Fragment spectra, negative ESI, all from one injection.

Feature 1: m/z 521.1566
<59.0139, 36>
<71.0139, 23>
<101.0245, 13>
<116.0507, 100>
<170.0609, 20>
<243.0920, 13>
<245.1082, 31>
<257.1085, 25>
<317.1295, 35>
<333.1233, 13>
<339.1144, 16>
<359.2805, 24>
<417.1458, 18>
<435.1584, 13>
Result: Neutral losses: C3H2O3 to 435.1584. Fragments with one fitting formula: 116.0507 C8H6N-, 101.0245 C4H5O3-, 71.0139 C3H3O2-, 59.0139 C2H3O2-. Formula: undetermined. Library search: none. Energy setting: 27.5.

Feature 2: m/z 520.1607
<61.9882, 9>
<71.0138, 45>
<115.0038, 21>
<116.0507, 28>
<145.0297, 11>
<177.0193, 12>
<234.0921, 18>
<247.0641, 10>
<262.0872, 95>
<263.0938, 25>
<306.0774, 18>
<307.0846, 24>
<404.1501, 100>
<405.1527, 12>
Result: Fragments with one fitting formula: 116.0507 C8H6N-, 115.0038 C4H3O4-, 71.0138 C3H3O2-. Formula: undetermined. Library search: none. Energy setting: 27.5.

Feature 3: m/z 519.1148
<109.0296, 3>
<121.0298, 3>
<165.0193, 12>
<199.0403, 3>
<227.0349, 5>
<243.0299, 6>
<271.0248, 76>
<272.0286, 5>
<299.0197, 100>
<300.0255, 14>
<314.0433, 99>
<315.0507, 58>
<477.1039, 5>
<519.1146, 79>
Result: [M-H]- of C24H24O13; a weak lead is isorhamnetin 3-(6''-acetylgalactoside), COc1cc(-c2oc3cc(O)cc(O)c3c(=O)c2OC2OC(COC(C)=O)C(O)C(O)C2O)ccc1O or something close to it. Likely class: Flavonoids. Energy setting: 27.5.
Peaks: m/z 165.0193 C8H5O4-; m/z 227.0349 C13H7O4-; m/z 243.0299 C13H7O5-; m/z 314.0433 C16H10O7-•; m/z 477.1039 C22H21O12-; m/z 519.1146 C24H23O13- precursor
Possible structures for C24H24O13 [M-H]- (probability): isorhamnetin 3-(6''-acetylgalactoside), COc1cc(-c2oc3cc(O)cc(O)c3c(=O)c2OC2OC(COC(C)=O)C(O)C(O)C2O)ccc1O (0.20); something else (0.80)

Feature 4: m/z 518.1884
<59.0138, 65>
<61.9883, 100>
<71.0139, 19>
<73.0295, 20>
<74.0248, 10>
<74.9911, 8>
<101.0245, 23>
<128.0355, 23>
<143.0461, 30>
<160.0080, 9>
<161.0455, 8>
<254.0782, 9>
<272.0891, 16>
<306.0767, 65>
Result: Ion formula probably C22H32NO13-. Energy setting: 27.5.
Peaks: m/z 59.0138 C2H3O2-; m/z 71.0139 C3H3O2-; m/z 73.0295 C3H5O2-; m/z 74.0248 C2H4NO2-; m/z 101.0245 C4H5O3-; m/z 128.0355 C5H6NO3-; m/z 161.0455 C6H9O5-

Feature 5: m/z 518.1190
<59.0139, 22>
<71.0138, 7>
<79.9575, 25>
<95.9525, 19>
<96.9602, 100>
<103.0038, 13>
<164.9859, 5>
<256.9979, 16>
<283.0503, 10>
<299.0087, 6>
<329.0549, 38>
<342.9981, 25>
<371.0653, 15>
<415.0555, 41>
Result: Fragments with one fitting formula: 103.0038 C3H3O4-, 71.0138 C3H3O2-, 59.0139 C2H3O2-. Candidate ion formulas, none certain: C17H28NO15S- 0.22. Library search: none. Energy setting: 27.5.

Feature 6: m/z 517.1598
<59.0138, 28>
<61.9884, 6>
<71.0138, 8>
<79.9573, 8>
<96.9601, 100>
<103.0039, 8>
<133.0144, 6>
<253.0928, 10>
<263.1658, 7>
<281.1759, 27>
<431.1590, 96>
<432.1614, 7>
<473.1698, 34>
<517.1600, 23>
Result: Fragments with one fitting formula: 103.0039 C3H3O4-, 71.0138 C3H3O2-, 59.0138 C2H3O2-. Formula: undetermined. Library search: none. Energy setting: 27.5.

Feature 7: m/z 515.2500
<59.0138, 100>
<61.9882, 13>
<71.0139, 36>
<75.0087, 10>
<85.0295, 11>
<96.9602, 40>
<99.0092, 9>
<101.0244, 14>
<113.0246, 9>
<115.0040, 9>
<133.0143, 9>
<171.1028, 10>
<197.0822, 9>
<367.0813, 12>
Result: Ion formula probably C25H39O11-. Energy setting: 27.5.
Peaks: m/z 59.0138 C2H3O2-; m/z 71.0139 C3H3O2-; m/z 75.0087 C2H3O3-; m/z 85.0295 C4H5O2-; m/z 99.0092 C4H3O3-; m/z 101.0244 C4H5O3-; m/z 113.0246 C5H5O3-; m/z 115.0040 C4H3O4-; m/z 133.0143 C4H5O5-; m/z 171.1028 C9H15O3-; m/z 197.0822 C10H13O4-

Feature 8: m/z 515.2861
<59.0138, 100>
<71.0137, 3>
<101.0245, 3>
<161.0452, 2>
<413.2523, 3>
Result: Ion C26H43O10-, likely [M-H]- of C26H44O10; structure open. Energy setting: 27.5.
Peaks: m/z 59.0138 C2H3O2-

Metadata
Study organism: Raphanus sativus
Acquired on: Q Exactive
Dataset: Reference metabolome of Raphanus sativus, several tissues, redundant spectra removed
